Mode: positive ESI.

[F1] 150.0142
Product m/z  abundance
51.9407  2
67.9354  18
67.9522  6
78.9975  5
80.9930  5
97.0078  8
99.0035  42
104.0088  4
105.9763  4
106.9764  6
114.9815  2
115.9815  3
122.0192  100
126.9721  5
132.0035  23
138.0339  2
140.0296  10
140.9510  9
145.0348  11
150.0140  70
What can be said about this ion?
Likely inorganic or metal-containing ion. A better scan would help confirm this. Observed at 747 s.

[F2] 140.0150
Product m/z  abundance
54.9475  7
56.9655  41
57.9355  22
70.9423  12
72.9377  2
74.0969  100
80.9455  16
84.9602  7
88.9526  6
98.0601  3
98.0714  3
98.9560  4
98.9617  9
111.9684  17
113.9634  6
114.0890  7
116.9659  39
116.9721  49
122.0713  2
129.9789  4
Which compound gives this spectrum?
Likely inorganic or metal-containing ion. A better scan would help confirm this. Observed at 749 s.

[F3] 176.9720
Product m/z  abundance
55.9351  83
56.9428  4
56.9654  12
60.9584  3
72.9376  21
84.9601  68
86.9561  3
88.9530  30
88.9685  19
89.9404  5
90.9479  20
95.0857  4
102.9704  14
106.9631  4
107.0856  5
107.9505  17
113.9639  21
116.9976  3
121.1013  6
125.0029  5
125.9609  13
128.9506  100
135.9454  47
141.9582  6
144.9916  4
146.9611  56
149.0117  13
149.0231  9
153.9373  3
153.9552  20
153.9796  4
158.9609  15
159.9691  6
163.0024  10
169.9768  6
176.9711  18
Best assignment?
Likely inorganic or metal-containing ion. Observed at 749 s.

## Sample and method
Acquired on: Q Exactive Plus
State: OK
Extract: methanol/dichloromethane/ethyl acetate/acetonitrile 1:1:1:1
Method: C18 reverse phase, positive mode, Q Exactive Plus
Material: backyard soil
Setting: city: Oklahoma City
Data set: Universtiy of Oklahoma USA soils 2019
